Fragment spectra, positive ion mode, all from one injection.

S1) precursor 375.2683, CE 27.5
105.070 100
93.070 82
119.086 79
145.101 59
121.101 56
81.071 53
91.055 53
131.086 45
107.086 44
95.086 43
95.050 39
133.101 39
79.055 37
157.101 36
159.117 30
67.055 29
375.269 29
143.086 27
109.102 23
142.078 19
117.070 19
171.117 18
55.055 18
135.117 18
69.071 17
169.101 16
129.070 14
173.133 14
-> Best ion formula, uncertain: C27H35O+. Estimated probability 0.74.
Chance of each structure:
  3-hydroxy-10'-apo-alpha-carotenal, CC(C=CC=O)=CC=CC=C(C)C=CC=C(C)C=CC1C(C)=CC(O)CC1(C)C as [M+H-H2O]+ (0.13)
  CC(C=CC=O)=CC=CC=C(C)C=CC=C(C)C=CC1C(C)=CC=CC1(C)C as [M+H]+ (in silico) (0.09)
  something else (0.78)
Annotated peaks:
  55.055: C4H7+
  67.055: C5H7+
  69.071: C5H9+
  79.055: C6H7+
  81.071: C6H9+
  91.055: C7H7+
  93.070: C7H9+
  95.050: C6H7O+
  95.086: C7H11+
  105.070: C8H9+
  107.086: C8H11+
  109.102: C8H13+
  117.070: C9H9+
  119.086: C9H11+
  121.101: C9H13+
  129.070: C10H9+
  131.086: C10H11+
  133.101: C10H13+
  135.117: C10H15+
  142.078: C11H10+•
  143.086: C11H11+
  145.101: C11H13+
  157.101: C12H13+
  159.117: C12H15+
  169.101: C13H13+
  171.117: C13H15+
  173.133: C13H17+
  375.269: C27H35O+ precursor

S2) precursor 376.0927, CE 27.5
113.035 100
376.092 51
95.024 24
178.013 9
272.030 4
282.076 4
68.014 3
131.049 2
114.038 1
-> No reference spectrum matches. Ranked ion formulas (unconfirmed): C20H14N3O5+ 0.63; C12H18N5O7S+ 0.25; C18H16F2N3O2S+ 0.10. Under C20H14N3O5+: peaks explained: 113.035 C4H5N2O2+, 95.024 C4H3N2O+.

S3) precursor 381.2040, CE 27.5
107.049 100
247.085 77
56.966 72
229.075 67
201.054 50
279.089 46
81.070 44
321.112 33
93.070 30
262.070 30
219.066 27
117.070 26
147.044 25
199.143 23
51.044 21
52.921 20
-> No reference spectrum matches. No formula scored well. By mass alone: 117.070 C9H9+, 107.049 C7H7O+, 93.070 C7H9+, 81.070 C6H9+.

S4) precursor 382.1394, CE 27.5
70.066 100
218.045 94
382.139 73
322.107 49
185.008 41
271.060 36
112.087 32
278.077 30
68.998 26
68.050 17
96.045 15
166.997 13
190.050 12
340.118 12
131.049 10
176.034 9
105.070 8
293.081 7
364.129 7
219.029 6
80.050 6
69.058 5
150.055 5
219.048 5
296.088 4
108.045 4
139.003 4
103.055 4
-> Best ion formula, uncertain: C20H20N3O5+. Estimated probability 0.55.
Annotated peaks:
  68.050: C4H6N+
  68.998: C3HO2+
  70.066: C4H8N+
  80.050: C5H6N+
  96.045: C5H6NO+
  105.070: C8H9+
  108.045: C6H6NO+
  112.087: C5H10N3+
  131.049: C9H7O+
  150.055: C8H8NO2+
  176.034: C9H6NO3+
  190.050: C10H8NO3+ (loss of C10H12N2O2)
  218.045: C11H8NO4+ (loss of C9H12N2O)
  219.029: C11H7O5+ (loss of C9H13N3)
  271.060: C15H11O5+ (loss of C5H9N3)
  278.077: C12H12N3O5+ (loss of C8H8)
  293.081: C18H13O4+ (loss of C2H7N3O)
  322.107: C19H16NO4+ (loss of CH4N2O)
  340.118: C19H18NO5+ (loss of CH2N2)
  364.129: C20H18N3O4+ (loss of H2O)
  382.139: C20H20N3O5+ precursor

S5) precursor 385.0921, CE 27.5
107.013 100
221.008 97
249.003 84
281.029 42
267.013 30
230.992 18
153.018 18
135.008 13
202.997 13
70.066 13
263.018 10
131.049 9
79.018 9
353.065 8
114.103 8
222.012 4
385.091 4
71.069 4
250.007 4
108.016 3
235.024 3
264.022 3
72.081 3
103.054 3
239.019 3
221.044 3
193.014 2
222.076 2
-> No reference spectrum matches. No formula scored well. By mass alone: 114.103 C5H12N3+, 79.018 C5H3O+.

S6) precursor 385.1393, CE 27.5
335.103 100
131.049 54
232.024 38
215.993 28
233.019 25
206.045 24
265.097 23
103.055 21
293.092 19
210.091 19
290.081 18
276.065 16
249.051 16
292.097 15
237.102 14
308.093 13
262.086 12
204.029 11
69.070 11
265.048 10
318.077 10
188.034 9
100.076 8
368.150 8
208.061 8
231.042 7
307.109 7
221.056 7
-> C20H21N2O6+; most likely C20H20N2O6 as [M+H]+. No structure assigned. Estimated probability 0.84.
Annotated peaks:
  69.070: C5H9+
  100.076: C5H10NO+
  103.055: C8H7+
  131.049: C9H7O+
  188.034: C10H6NO3+ (loss of C10H15NO3)
  204.029: C10H6NO4+ (loss of C10H15NO2)
  206.045: C10H8NO4+ (loss of C10H13NO2)
  208.061: C10H10NO4+ (loss of C10H11NO2)
  210.091: C14H12NO+ (loss of C6H9NO5)
  221.056: C10H9N2O4+ (loss of C10H12O2)
  232.024: C11H6NO5+ (loss of C9H15NO)
  237.102: C15H13N2O+ (loss of C5H8O5)
  249.051: C11H9N2O5+ (loss of C9H12O)
  262.086: C17H12NO2+ (loss of C3H9NO4)
  265.097: C16H13N2O2+ (loss of C4H8O4)
  276.065: C17H10NO3+ (loss of C3H11NO3)
  290.081: C18H12NO3+ (loss of C2H9NO3)
  292.097: C18H14NO3+ (loss of C2H7NO3)
  293.092: C17H13N2O3+ (loss of C3H8O3)
  307.109: C18H15N2O3+ (loss of C2H6O3)
  308.093: C18H14NO4+ (loss of C2H7NO2)
  318.077: C19H12NO4+ (loss of CH9NO2)
  335.103: C19H15N2O4+ (loss of CH6O2)

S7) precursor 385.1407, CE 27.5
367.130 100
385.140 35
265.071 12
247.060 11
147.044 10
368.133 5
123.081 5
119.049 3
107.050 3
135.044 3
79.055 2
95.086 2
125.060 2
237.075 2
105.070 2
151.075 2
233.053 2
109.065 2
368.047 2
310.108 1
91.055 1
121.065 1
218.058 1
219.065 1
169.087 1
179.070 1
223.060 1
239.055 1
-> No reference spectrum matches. Ranked ion formulas (unconfirmed): C20H21N2O6+ 0.32. Neutral losses: H2O to 367.130. By mass alone: 123.081 C8H11O+.

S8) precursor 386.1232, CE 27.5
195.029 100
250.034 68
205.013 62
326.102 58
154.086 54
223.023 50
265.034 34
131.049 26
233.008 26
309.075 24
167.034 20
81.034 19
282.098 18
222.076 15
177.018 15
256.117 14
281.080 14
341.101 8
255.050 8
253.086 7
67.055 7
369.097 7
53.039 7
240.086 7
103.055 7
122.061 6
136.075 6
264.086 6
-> C20H20NO7+; most likely C20H19NO7 as [M+H]+. No structure assigned. Estimated probability 0.81.
Annotated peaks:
  53.039: C4H5+
  67.055: C5H7+
  81.034: C5H5O+
  103.055: C8H7+
  122.061: C7H8NO+
  131.049: C9H7O+
  136.075: C8H10NO+
  154.086: C8H12NO2+
  167.034: C8H7O4+
  177.018: C9H5O4+
  195.029: C9H7O5+ (loss of C11H13NO2)
  222.076: C11H12NO4+ (loss of C9H8O3)
  223.023: C10H7O6+ (loss of C10H13NO)
  240.086: C11H14NO5+ (loss of C9H6O2)
  250.034: C11H8NO6+ (loss of C9H12O)
  253.086: C16H13O3+ (loss of C4H7NO4)
  255.050: C11H11O7+ (loss of C9H9N)
  264.086: C13H14NO5+ (loss of C7H6O2)
  265.034: C12H9O7+ (loss of C8H11N)
  281.080: C17H13O4+ (loss of C3H7NO3)
  282.098: C13H16NO6+ (loss of C7H4O)
  309.075: C18H13O5+ (loss of C2H7NO2)
  326.102: C18H16NO5+ (loss of C2H4O2)
  369.097: C20H17O7+ (loss of NH3)

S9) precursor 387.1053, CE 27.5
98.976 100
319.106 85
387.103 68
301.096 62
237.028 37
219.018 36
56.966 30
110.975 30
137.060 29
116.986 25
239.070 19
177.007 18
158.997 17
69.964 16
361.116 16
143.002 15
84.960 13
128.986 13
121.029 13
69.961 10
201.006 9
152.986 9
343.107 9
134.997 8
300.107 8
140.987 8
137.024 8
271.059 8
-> Probably not a sample metabolite as such: calcium adduct ion, CaC12H24N2O8Na+. Estimated probability 0.60.

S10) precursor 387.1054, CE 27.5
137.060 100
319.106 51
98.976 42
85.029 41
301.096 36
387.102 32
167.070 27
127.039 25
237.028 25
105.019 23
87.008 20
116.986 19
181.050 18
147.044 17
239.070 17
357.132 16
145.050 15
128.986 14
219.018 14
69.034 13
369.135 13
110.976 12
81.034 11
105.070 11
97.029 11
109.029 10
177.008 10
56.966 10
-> Best ion formula, uncertain: C18H20NaO8+. Estimated probability 0.79.
Annotated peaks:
  69.034: C4H5O+
  81.034: C5H5O+
  85.029: C4H5O2+
  87.008: C3H3O3+
  97.029: C5H5O2+
  105.019: C3H5O4+
  105.070: C8H9+
  109.029: C6H5O2+
  127.039: C6H7O3+
  137.060: C8H9O2+
  145.050: C6H9O4+
  147.044: C9H7O2+
  167.070: C9H11O3+
  181.050: C9H9O4+
  239.070: C15H11O3+ (loss of C3H9NaO5)
  387.102: C18H20NaO8+ precursor

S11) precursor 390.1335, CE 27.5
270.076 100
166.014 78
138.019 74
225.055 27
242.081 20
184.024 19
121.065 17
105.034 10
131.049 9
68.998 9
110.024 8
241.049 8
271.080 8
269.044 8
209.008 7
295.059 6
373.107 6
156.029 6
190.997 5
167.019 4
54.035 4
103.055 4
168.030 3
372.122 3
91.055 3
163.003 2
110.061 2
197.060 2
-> C23H20NO5+; most likely C23H19NO5 as [M+H]+. No structure assigned. Estimated probability 0.85.
Annotated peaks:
  68.998: C3HO2+
  105.034: C7H5O+
  110.024: C5H4NO2+
  121.065: C8H9O+
  131.049: C9H7O+
  138.019: C6H4NO3+
  156.029: C6H6NO4+
  166.014: C7H4NO4+
  184.024: C7H6NO5+
  225.055: C14H9O3+ (loss of C9H11NO2)
  241.049: C14H9O4+ (loss of C9H11NO)
  242.081: C14H12NO3+ (loss of C9H8O2)
  269.044: C15H9O5+ (loss of C8H11N)
  270.076: C15H12NO4+ (loss of C8H8O)
  295.059: C17H11O5+ (loss of C6H9N)
  373.107: C23H17O5+ (loss of NH3)

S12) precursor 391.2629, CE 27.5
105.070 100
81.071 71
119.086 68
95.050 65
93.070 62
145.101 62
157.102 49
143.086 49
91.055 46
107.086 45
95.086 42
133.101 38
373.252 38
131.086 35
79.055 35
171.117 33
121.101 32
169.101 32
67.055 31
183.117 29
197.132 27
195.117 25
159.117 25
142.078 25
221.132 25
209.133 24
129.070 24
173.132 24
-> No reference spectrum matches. Ranked ion formulas (unconfirmed): C27H35O2+ 0.72; C19H39N2O4S+ 0.27. Under C27H35O2+: main product ions: 221.132 C17H17+, 209.133 C16H17+, 197.132 C15H17+, 195.117 C15H15+, 183.117 C14H15+, 173.132 C13H17+, 171.117 C13H15+, 169.101 C13H13+, 159.117 C12H15+, 157.102 C12H13+, 145.101 C11H13+, 143.086 C11H11+, 133.101 C10H13+, 131.086 C10H11+, 129.070 C10H9+, 121.101 C9H13+, 119.086 C9H11+, 107.086 C8H11+, 105.070 C8H9+, 95.086 C7H11+, 95.050 C6H7O+, 93.070 C7H9+, 91.055 C7H7+, 81.071 C6H9+, 79.055 C6H7+, 67.055 C5H7+. Neutral losses: H2O to 373.252.

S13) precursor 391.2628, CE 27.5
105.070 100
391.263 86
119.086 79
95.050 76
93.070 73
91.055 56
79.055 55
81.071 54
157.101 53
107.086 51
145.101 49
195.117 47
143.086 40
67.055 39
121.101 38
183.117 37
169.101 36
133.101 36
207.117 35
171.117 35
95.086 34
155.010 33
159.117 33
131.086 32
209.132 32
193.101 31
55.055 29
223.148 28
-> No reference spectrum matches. Ranked ion formulas (unconfirmed): C27H35O2+ 0.83; C19H39N2O4S+ 0.17. Under C27H35O2+: fragments: 223.148 C17H19+, 209.132 C16H17+, 207.117 C16H15+, 195.117 C15H15+, 193.101 C15H13+, 183.117 C14H15+, 171.117 C13H15+, 169.101 C13H13+, 159.117 C12H15+, 157.101 C12H13+, 145.101 C11H13+, 143.086 C11H11+, 133.101 C10H13+, 131.086 C10H11+, 121.101 C9H13+, 119.086 C9H11+, 107.086 C8H11+, 105.070 C8H9+, 95.086 C7H11+, 95.050 C6H7O+, 93.070 C7H9+, 91.055 C7H7+, 81.071 C6H9+, 79.055 C6H7+, 67.055 C5H7+, 55.055 C4H7+.

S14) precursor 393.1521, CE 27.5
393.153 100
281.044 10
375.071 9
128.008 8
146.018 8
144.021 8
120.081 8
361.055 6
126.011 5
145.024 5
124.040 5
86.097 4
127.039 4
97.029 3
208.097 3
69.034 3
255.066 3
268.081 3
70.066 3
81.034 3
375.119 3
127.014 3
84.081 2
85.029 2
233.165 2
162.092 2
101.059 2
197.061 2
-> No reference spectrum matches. No formula scored well. By mass alone: 127.039 C6H7O3+, 124.040 C6H6NO2+, 120.081 C8H10N+, 97.029 C5H5O2+, 86.097 C5H12N+, 85.029 C4H5O2+, 81.034 C5H5O+, 70.066 C4H8N+. Possible markers: 120.081 (phenylalanine immonium), 86.097 (leucine or isoleucine immonium), 70.066 (proline immonium).

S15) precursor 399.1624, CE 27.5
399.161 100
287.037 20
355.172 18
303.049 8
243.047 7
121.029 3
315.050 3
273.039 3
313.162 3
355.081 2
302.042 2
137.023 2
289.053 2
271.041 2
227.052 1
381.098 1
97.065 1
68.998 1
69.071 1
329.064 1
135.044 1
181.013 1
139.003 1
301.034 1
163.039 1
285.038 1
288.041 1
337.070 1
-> C17H28NaO9+; most likely C17H28O9 as [M+Na]+. No structure assigned. Estimated probability 0.71.
Chance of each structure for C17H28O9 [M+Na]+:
  CCCCCCCCOC1=C(O)C(=O)OC1(C(=O)C(O)CO)C(O)CO (0.07)
  C=CC(CCCCC)OC1OC(COC(=O)CC(=O)O)C(O)C(O)C1O (in silico) (0.07)
  CCCCCCCCOC1=C(OC(=O)C(O)CO)C(C(O)CO)OC1=O (0.04)
  something else (0.82)
Annotated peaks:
  68.998: C3HO2+
  69.071: C5H9+
  97.065: C6H9O+
  121.029: C7H5O2+
  135.044: C8H7O2+
  137.023: C7H5O3+
  163.039: C9H7O3+
  181.013: C8H5O5+
  227.052: C8H12NaO6+ (loss of C9H16O3)
  243.047: C8H12NaO7+ (loss of C9H16O2)
  287.037: C9H12NaO9+ (loss of C8H16)
  289.053: C9H14NaO9+ (loss of C8H14)
  313.162: C14H26NaO6+ (loss of C3H2O3)
  355.172: C16H28NaO7+ (loss of CO2)
  399.161: C17H28NaO9+ precursor

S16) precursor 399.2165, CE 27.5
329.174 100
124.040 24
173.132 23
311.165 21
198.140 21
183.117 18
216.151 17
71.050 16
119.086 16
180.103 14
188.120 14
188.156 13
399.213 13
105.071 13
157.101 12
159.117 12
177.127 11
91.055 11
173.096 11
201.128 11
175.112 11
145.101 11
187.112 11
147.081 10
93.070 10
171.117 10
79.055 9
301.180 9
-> Best ion formula, uncertain: C24H31O5+. Estimated probability 0.84.
Annotated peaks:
  71.050: C4H7O+
  79.055: C6H7+
  91.055: C7H7+
  93.070: C7H9+
  105.071: C8H9+
  119.086: C9H11+
  145.101: C11H13+
  147.081: C10H11O+
  157.101: C12H13+
  159.117: C12H15+
  171.117: C13H15+
  173.096: C12H13O+
  173.132: C13H17+
  175.112: C12H15O+
  177.127: C12H17O+
  183.117: C14H15+
  187.112: C13H15O+
  188.120: C13H16O+•
  188.156: C14H20+•
  198.140: C15H18+•
  201.128: C14H17O+ (loss of C10H14O4)
  216.151: C15H20O+•
  301.180: C19H25O3+ (loss of C5H6O2)
  311.165: C20H23O3+ (loss of C4H8O2)
  329.174: C20H25O4+ (loss of C4H6O)
  399.213: C24H31O5+ precursor

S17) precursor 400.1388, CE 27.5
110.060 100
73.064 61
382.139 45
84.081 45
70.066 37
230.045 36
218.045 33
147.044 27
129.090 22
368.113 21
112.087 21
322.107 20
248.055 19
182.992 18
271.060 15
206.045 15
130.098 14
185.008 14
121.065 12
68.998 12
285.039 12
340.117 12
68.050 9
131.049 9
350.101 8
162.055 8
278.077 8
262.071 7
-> C21H22NO7+; most likely C21H21NO7 as [M+H]+. No structure assigned. Estimated probability 0.79.
Annotated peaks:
  68.050: C4H6N+
  68.998: C3HO2+
  70.066: C4H8N+
  73.064: C4H9O+
  84.081: C5H10N+
  110.060: C6H8NO+
  121.065: C8H9O+
  131.049: C9H7O+
  147.044: C9H7O2+
  162.055: C9H8NO2+
  185.008: C7H5O6+
  206.045: C10H8NO4+ (loss of C11H14O3)
  218.045: C11H8NO4+ (loss of C10H14O3)
  230.045: C12H8NO4+ (loss of C9H14O3)
  248.055: C12H10NO5+ (loss of C9H12O2)
  262.071: C13H12NO5+ (loss of C8H10O2)
  271.060: C15H11O5+ (loss of C6H11NO2)
  285.039: C15H9O6+ (loss of C6H13NO)
  322.107: C19H16NO4+ (loss of C2H6O3)
  368.113: C20H18NO6+ (loss of CH4O)

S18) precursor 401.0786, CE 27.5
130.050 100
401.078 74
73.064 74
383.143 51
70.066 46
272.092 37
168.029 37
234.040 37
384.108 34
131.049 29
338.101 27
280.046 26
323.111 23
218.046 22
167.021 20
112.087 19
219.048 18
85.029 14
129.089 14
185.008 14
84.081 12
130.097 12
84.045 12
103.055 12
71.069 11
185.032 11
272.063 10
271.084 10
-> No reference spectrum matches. No formula scored well. By mass alone: 130.050 C5H8NO3+, 112.087 C5H10N3+, 103.055 C8H7+, 85.029 C4H5O2+, 84.081 C5H10N+, 84.045 C4H6NO+.

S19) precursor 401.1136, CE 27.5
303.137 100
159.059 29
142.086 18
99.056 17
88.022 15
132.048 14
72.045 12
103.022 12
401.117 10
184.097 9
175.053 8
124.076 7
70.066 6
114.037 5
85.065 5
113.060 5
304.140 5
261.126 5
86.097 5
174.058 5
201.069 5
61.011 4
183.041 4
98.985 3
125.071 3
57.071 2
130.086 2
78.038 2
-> [M+H]+ of C13H25N2O8PS; best candidate, uncertain: S-acetylphosphopantotheine, CC(=O)SCCNC(=O)CCNC(=O)C(O)C(C)(C)COP(=O)(O)O. Estimated probability 0.69.
Chance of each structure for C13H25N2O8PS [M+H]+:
  S-acetylphosphopantotheine, CC(=O)SCCNC(=O)CCNC(=O)C(O)C(C)(C)COP(=O)(O)O (0.69)
  something else (0.31)
Annotated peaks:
  61.011: C2H5S+
  70.066: C4H8N+
  72.045: C3H6NO+
  85.065: C5H9O+
  86.097: C5H12N+
  88.022: C3H6NS+
  99.056: C4H7N2O+
  103.022: C4H7OS+
  113.060: C6H9O2+
  114.037: C5H8NS+
  124.076: C7H10NO+
  132.048: C5H10NOS+
  142.086: C7H12NO2+
  159.059: C6H11N2OS+
  174.058: C7H12NO2S+
  175.053: C6H11N2O2S+
  184.097: C9H14NO3+
  201.069: C8H13N2O2S+
  303.137: C13H23N2O4S+ (loss of H3PO4)
  401.117: C13H26N2O8PS+ precursor

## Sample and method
Source given for the study: Scutellaria barbata
Acquired on: Q Exactive
Study: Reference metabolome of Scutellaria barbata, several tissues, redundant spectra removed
